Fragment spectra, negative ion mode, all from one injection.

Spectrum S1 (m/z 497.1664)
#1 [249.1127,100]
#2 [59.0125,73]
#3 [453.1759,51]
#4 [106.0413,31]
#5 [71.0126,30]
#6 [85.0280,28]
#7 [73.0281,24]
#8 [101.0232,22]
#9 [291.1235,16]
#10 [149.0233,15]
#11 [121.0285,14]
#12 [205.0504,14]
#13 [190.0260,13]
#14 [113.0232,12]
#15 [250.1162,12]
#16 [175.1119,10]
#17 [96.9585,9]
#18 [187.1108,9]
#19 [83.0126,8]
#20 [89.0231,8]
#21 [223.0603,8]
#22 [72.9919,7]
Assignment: Small ions: 106.0413 C5H4N3-. CE 27.5.

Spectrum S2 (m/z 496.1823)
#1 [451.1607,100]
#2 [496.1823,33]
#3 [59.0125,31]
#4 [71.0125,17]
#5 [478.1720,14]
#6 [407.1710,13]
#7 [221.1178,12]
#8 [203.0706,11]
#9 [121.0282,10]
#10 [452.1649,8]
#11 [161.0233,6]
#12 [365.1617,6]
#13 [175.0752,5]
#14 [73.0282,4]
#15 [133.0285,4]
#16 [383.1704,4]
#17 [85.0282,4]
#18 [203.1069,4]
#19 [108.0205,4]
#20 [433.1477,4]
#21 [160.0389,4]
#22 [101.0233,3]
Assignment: Neutral losses: H2O to 478.1720, CH3NO to 451.1607. CE 27.5.

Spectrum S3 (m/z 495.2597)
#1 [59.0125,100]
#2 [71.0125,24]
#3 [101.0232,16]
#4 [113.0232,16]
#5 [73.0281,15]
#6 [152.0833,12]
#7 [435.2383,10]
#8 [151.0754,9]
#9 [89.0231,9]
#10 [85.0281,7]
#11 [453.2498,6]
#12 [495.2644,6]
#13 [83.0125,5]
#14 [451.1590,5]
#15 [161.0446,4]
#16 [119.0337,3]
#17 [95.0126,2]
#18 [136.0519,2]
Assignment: Neutral losses: C2H4O2 to 435.2383. Small ions: 152.0833 C7H10N3O-. CE 27.5.

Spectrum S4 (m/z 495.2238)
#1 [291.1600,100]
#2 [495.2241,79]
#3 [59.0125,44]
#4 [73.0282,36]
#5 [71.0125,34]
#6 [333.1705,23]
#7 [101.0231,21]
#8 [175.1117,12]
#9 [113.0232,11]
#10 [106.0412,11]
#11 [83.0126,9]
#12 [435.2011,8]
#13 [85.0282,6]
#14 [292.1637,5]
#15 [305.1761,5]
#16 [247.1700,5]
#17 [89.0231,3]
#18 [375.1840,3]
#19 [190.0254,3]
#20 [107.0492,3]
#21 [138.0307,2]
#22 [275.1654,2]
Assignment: Neutral losses: C6H10O5 to 333.1705. Small ions: 106.0412 C5H4N3-. CE 27.5.

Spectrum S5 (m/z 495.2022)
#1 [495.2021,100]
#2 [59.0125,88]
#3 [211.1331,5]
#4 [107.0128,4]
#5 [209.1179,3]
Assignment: Ion formula probably C28H31O8-. CE 27.5.

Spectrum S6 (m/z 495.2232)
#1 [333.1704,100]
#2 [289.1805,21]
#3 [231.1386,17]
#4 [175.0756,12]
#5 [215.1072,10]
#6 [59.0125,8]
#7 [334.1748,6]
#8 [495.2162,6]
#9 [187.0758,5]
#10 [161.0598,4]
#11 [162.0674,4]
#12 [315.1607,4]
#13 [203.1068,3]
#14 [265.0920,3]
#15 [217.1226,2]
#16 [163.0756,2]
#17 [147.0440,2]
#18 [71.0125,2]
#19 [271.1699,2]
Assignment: C25H35O10-; most likely C25H36O10 as [M-H]-. No structure assigned. Estimated probability 0.88. CE 27.5.
Fragment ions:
  187.0758 C12H11O2-
  215.1072 C14H15O2-
  231.1386 C15H19O2-
  289.1805 C18H25O3-
  333.1704 C19H25O5-

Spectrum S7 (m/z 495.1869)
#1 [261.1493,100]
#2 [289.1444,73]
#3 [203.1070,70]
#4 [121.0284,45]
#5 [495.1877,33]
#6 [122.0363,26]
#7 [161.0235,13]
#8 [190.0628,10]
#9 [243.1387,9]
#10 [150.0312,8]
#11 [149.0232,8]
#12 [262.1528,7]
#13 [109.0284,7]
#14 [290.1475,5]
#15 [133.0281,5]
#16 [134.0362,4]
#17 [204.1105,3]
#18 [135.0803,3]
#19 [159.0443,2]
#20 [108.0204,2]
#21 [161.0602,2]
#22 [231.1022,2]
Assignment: Small ions: 150.0312 C6H4N3O2-, 122.0363 C5H4N3O-. CE 27.5.

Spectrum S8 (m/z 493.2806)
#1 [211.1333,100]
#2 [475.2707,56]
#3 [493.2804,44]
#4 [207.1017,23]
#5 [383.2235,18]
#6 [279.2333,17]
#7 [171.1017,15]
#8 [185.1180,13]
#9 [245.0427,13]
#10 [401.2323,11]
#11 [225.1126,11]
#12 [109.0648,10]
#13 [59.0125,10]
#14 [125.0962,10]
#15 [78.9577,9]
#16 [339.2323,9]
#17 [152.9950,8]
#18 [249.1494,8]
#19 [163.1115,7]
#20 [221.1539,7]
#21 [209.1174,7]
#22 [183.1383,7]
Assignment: C27H41O8-; most likely C27H42O8 as [M-H]-. No structure assigned. Estimated probability 0.84. CE 27.5.
Fragment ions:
  185.1180 C10H17O3-
  211.1333 C12H19O3-
  225.1126 C12H17O4-
  249.1494 C15H21O3-
  279.2333 C18H31O2-
  383.2235 C24H31O4-
  475.2707 C27H39O7- loss of H2O
  493.2804 C27H41O8- precursor

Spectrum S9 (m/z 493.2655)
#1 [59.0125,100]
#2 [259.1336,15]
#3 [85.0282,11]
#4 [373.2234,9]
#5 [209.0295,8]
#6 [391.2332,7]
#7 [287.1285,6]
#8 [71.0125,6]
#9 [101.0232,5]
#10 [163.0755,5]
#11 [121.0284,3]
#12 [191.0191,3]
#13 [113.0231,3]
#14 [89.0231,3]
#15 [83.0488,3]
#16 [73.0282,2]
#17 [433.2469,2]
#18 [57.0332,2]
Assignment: Ion formula probably C23H41O11-. This spectrum alone may not be enough to confirm it. CE 27.5.

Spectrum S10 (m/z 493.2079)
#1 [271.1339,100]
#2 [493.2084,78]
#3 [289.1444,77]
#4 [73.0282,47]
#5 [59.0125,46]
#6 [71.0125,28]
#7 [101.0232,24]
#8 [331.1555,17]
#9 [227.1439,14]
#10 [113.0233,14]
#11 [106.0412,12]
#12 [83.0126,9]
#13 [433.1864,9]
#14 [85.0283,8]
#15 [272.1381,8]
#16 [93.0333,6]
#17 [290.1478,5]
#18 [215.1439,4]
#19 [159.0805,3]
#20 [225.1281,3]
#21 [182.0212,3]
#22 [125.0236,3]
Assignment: Neutral losses: C6H10O5 to 331.1555. Small ions: 106.0412 C5H4N3-. CE 27.5.

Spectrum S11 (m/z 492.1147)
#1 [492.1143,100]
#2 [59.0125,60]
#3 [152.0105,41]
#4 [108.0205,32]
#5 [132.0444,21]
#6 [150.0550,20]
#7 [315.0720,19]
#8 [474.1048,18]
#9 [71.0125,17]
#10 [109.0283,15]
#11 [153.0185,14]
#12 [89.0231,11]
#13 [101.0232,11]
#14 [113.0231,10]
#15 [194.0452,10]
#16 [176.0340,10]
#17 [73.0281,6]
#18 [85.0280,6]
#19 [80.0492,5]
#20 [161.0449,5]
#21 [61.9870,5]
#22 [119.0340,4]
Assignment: Neutral losses: H2O to 474.1048. Small ions: 108.0205 C4H2N3O-. CE 27.5.

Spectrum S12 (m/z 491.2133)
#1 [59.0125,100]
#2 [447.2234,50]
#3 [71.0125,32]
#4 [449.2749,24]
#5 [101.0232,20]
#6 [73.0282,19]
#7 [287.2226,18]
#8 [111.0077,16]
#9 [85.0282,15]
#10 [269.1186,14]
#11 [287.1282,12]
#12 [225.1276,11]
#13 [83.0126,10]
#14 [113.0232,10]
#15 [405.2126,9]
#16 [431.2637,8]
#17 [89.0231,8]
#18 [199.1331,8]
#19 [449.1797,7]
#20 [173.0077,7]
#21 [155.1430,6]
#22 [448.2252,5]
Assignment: Ion formula probably C22H35O12-. This spectrum alone may not be enough to confirm it. CE 27.5.

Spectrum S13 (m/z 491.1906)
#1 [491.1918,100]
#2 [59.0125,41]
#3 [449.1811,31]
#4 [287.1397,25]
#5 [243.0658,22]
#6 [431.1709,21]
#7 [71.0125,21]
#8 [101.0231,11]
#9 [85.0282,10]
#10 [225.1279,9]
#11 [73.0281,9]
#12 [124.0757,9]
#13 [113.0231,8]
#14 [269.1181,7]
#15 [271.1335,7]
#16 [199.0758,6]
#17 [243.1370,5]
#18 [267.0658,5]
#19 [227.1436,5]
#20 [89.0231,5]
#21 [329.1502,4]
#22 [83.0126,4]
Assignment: Neutral losses: C2H2O to 449.1811, C2H4O2 to 431.1709. CE 27.5.

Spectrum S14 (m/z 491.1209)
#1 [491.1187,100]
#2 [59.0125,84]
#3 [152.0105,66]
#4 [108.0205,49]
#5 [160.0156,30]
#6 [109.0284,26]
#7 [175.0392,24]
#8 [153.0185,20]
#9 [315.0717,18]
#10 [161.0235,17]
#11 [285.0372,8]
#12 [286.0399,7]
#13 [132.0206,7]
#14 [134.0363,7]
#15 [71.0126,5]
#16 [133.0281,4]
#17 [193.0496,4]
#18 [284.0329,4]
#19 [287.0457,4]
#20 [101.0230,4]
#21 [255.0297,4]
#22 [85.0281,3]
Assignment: Small ions: 108.0205 C4H2N3O-. Candidate ion formulas, none certain: C24H19N4O8- (94% of fragment height). CE 27.5.

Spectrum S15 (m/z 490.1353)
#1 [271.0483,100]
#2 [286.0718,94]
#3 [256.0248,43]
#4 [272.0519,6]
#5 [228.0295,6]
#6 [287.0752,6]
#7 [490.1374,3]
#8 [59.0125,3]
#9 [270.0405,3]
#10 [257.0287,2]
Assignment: Ion formula probably C23H24NO11-. Estimated probability 0.74. CE 27.5.
Fragment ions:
  271.0483 C14H9NO5-•
  286.0718 C15H12NO5-
  490.1374 C23H24NO11- precursor

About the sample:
Source given for the study: Citrus trifoliata
Mass spectrometer: Q Exactive
Title: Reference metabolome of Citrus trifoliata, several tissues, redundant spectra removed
